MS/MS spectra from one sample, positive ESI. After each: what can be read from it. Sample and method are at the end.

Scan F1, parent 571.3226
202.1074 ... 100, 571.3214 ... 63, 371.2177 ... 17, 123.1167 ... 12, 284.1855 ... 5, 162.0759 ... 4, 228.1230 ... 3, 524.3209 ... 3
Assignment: Low-mass fragments fit 123.1167 C9H15+. Formula candidates: C28H47N2O10+ (score 0.18, explains 93%). Eluted at 318 s.

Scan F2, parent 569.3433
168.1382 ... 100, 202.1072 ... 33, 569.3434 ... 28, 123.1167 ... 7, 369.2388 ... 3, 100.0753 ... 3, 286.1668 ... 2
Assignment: Low-mass fragments fit 168.1382 C10H18NO+, 123.1167 C9H15+. Formula candidates: C29H49N2O9+ (score 0.10, explains 71%). Eluted at 319 s.

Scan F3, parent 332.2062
142.1227 ... 100 = C8H16NO+ loss of C8H14O5, 332.2066 ... 75 = C16H30NO6+ (precursor), 174.1489 ... 38 = C9H20NO2+ loss of C7H10O4, 232.1178 ... 35 = C10H18NO5+ loss of C6H12O, 159.0649 ... 30 = C7H11O4+ loss of C9H19NO2, 115.0388 ... 15 = C5H7O3+, 100.0754 ... 11 = C5H10NO+, 192.0869 ... 10 = C7H14NO5+ loss of C9H16O, 137.0463 ... 7, 123.1168 ... 6 = C9H15+, 245.0845 ... 6, 156.1367 ... 3, 301.1576 ... 3, 134.9790 ... 2, 200.1295 ... 2, 168.8116 ... 2, 268.8227 ... 2, 109.9370 ... 2, 105.0456 ... 2
Assignment: Ion formula probably C16H30NO6+. Eluted at 333 s.

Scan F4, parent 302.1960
302.1960 ... 100 = C15H28NO5+ (precursor), 102.0911 ... 10 = C5H12NO+, 202.1076 ... 7 = C9H16NO4+ loss of C6H12O, 123.1168 ... 7 = C9H15+ loss of C6H13NO5, 162.0758 ... 4 = C6H12NO4+ loss of C9H16O, 106.0860 ... 4 = C4H12NO2+ loss of C11H16O3, 170.1175 ... 3 = C9H16NO2+ loss of C6H12O3, 168.1398 ... 2, 284.2221 ... 2, 243.1602 ... 2, 258.1700 ... 2 = C13H24NO4+ loss of C2H4O, 241.1788 ... 2 = C14H25O3+ loss of CH3NO2, 94.1090 ... 1, 213.0737 ... 1, 215.1024 ... 1, 169.9263 ... 1, 183.1958 ... 1, 214.0744 ... 1, 103.9757 ... 1
Assignment: Ion formula probably C15H28NO5+. Eluted at 336 s.
Structure candidates for C15H27NO5 [M+H]+, most likely first: CC1(C)CC(OC(=O)CCC(=O)O)CC(C)(C)N1CCO, p=8% | CCON1C(C)(C)CC(OC(=O)CCC(=O)O)CC1(C)C, p=6% | not listed, p=86%

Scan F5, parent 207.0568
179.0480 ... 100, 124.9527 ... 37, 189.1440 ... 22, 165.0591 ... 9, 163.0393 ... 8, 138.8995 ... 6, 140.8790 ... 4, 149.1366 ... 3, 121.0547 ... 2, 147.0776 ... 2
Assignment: Ion formula C12H12ClO+; adduct and structure open. This scan alone may not settle the call. Some main peaks are unassigned, so the spectrum may be mixed. Eluted at 343 s.

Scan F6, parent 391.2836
149.0233 ... 100 = C8H5O3+, 116.1069 ... 55, 117.1103 ... 32, 123.1166 ... 11 = C9H15+, 97.0285 ... 10 = C5H5O2+, 142.1220 ... 7, 124.1201 ... 7, 331.1116 ... 7, 119.0844 ... 5, 296.9514 ... 5, 109.0959 ... 4, 109.0982 ... 4
Assignment: [M+H]+ of C24H38O4; a weak lead is Dioctyl Phthalate, CCCCCCCCOC(=O)c1ccccc1C(=O)OCCCCCCCC or something close to it. Eluted at 346 s.
Structure candidates for C24H38O4 [M+H]+, most likely first: Dioctyl Phthalate, CCCCCCCCOC(=O)c1ccccc1C(=O)OCCCCCCCC, p=4% | Diisooctyl phthalate, CC(C)CCCCCOC(=O)c1ccccc1C(=O)OCCCCCC(C)C, p=4% | Di-n-2-propylpentylphthalate, CCCC(CCC)COC(=O)c1ccccc1C(=O)OCC(CCC)CCC, p=3% | not listed, p=89%

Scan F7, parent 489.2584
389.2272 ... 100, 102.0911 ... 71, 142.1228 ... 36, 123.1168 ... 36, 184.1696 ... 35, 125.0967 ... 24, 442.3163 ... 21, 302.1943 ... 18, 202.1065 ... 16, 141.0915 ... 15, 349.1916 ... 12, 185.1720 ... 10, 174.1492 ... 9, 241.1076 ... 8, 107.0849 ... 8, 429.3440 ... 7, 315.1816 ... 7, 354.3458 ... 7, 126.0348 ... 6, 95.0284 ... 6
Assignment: Low-mass fragments fit 174.1492 C9H20NO2+, 142.1228 C8H16NO+, 141.0915 C8H13O2+, 125.0967 C8H13O+, 123.1168 C9H15+, 107.0849 C8H11+, 102.0911 C5H12NO+. Eluted at 359 s.

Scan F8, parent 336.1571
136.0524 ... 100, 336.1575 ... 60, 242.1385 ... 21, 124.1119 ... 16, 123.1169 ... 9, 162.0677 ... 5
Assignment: Low-mass fragments fit 124.1119 C8H14N+, 123.1169 C9H15+. Formula candidates: C14H27NO6P+ (score 0.15, explains 81%); C13H26N3O5S+ (score 0.08, explains 85%). Eluted at 362 s.

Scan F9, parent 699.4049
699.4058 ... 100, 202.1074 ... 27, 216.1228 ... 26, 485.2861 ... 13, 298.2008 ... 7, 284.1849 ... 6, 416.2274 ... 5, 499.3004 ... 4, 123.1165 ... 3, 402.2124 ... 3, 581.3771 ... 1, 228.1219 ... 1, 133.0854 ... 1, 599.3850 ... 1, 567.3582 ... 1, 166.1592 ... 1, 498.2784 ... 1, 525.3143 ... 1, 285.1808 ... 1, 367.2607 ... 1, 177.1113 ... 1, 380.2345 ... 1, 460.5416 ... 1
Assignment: Low-mass fragments fit 123.1165 C9H15+. Formula candidates: C35H59N2O12+ (score 0.12, explains 98%). Eluted at 366 s.

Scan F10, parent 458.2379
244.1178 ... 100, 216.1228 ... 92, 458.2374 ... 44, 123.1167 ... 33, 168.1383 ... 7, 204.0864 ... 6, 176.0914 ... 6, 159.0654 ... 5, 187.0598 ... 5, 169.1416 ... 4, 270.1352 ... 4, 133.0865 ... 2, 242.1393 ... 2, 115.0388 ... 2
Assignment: Formula candidates: C22H36NO9+ (score 0.69, explains 84%). Assuming C22H36NO9+: fragments: 244.1178 C11H18NO5+, 216.1228 C10H18NO4+, 204.0864 C8H14NO5+, 187.0598 C8H11O5+, 176.0914 C7H14NO4+, 168.1383 C10H18NO+, 159.0654 C7H11O4+, 123.1167 C9H15+. Eluted at 371 s.

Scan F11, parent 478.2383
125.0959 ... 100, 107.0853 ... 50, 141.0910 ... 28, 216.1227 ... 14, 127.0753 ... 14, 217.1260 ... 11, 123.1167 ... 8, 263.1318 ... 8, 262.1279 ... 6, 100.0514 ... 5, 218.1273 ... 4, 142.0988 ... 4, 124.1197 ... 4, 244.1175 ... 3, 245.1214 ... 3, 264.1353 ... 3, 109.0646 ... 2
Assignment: Low-mass fragments fit 141.0910 C8H13O2+, 127.0753 C7H11O2+, 125.0959 C8H13O+, 123.1167 C9H15+, 107.0853 C8H11+. Eluted at 387 s.

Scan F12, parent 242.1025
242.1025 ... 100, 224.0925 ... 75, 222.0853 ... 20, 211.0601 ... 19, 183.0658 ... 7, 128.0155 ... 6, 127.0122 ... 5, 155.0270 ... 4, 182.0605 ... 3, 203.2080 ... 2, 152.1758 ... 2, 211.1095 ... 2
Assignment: Neutral losses: H2O to 224.0925, CH5N to 211.0601. Formula candidates: C11H16NO5+ (score 0.75, explains 48%). If right, neutral C11H15NO5, [M+H]+. Assuming C11H16NO5+: assigned ions: 224.0925 C11H14NO4+, 211.0601 C10H11O5+, 183.0658 C9H11O4+. Eluted at 391 s.

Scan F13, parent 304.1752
113.0597 ... 100 = C6H9O2+ loss of C8H17NO4, 157.1805 ... 18, 120.8353 ... 17, 286.0985 ... 16, 94.9726 ... 15, 99.0542 ... 15
Assignment: Tentatively C=C(C)C(=O)OCCOCCOCCOC(=O)C(=C)C (C14H22O6, [M+NH4]+). Eluted at 395 s.

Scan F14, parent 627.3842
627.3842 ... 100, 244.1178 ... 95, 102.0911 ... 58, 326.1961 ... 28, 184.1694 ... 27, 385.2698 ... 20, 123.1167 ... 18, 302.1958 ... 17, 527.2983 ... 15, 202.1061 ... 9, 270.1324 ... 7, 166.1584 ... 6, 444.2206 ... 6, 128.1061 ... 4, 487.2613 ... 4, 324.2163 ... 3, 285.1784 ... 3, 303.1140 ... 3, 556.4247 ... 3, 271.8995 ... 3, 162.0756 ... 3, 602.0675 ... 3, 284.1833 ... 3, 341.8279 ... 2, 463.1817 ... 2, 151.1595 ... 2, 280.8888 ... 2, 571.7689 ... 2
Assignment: Low-mass fragments fit 166.1584 C11H20N+, 123.1167 C9H15+. Formula candidates: C32H55N2O10+ (score 0.24, explains 86%). Eluted at 396 s.

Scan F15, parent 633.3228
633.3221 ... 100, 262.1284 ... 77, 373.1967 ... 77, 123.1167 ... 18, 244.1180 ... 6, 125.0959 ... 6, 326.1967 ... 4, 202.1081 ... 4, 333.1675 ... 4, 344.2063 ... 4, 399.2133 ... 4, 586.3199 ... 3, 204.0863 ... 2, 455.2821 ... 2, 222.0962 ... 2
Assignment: Low-mass fragments fit 125.0959 C8H13O+, 123.1167 C9H15+. Eluted at 398 s.

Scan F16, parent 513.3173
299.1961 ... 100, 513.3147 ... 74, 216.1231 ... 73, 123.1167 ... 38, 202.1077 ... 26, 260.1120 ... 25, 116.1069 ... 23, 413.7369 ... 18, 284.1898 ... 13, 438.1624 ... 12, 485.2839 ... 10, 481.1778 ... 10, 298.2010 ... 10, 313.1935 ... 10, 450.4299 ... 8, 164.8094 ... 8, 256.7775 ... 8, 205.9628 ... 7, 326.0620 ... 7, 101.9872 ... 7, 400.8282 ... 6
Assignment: Low-mass fragments fit 123.1167 C9H15+, 116.1069 C6H14NO+. Eluted at 405 s.

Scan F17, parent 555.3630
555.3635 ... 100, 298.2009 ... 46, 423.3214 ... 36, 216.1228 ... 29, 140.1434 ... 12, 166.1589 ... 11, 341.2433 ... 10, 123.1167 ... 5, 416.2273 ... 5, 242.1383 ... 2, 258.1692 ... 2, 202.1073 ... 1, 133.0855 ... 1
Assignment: Neutral losses: C5H8O4 to 423.3214. Formula candidates: C29H51N2O8+ (score 0.75, explains 98%). Assuming C29H51N2O8+: fragments: 423.3214 C24H43N2O4+, 416.2273 C20H34NO8+, 341.2433 C18H33N2O4+, 298.2009 C16H28NO4+, 258.1692 C13H24NO4+, 242.1383 C12H20NO4+, 216.1228 C10H18NO4+, 166.1589 C11H20N+, 140.1434 C9H18N+, 123.1167 C9H15+. Eluted at 409 s.

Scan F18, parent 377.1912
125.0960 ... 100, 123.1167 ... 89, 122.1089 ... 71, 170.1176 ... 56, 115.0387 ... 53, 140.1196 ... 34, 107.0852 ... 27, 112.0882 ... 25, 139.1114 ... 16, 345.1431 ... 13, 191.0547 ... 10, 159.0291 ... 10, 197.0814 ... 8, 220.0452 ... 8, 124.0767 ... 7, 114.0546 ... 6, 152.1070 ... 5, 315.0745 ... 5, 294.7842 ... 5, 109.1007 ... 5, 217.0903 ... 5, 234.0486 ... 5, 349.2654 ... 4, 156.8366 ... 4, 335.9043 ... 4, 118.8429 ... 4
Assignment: Low-mass fragments fit 170.1176 C9H16NO2+, 152.1070 C9H14NO+, 125.0960 C8H13O+, 123.1167 C9H15+, 115.0387 C5H7O3+, 114.0546 C5H8NO2+, 107.0852 C8H11+. Formula candidates: C16H29N2O8+ (score 0.44, explains 92%). Eluted at 416 s.

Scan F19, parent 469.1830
469.1831 ... 100 = C24H30NaO8+ (precursor), 319.1151 ... 16 = C15H20NaO6+ loss of C9H10O2, 133.0647 ... 13 = C9H9O+, 369.2379 ... 4, 168.1380 ... 2, 184.1695 ... 2, 123.1167 ... 1 = C9H15+, 301.1040 ... 1 = C15H18NaO5+ loss of C9H12O3, 169.0477 ... 1 = C6H10NaO4+, 329.2037 ... 1, 202.1069 ... 1, 302.1945 ... 1, 297.1322 ... 1
Assignment: Ion formula probably C24H30NaO8+. Eluted at 418 s.

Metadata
Source: Papio anubis
MS platform: LTQ Orbitrap Velos (Thermo Scientific)
Preparation in this study: Lipid extraction from fetal left ventricle tissue; nanoACQUITY UPLC HSS T3 reverse-phase column, positive ESI, LTQ Orbitrap Velos, m/z 200-2000.
Material: fetal cardiac tissue
Data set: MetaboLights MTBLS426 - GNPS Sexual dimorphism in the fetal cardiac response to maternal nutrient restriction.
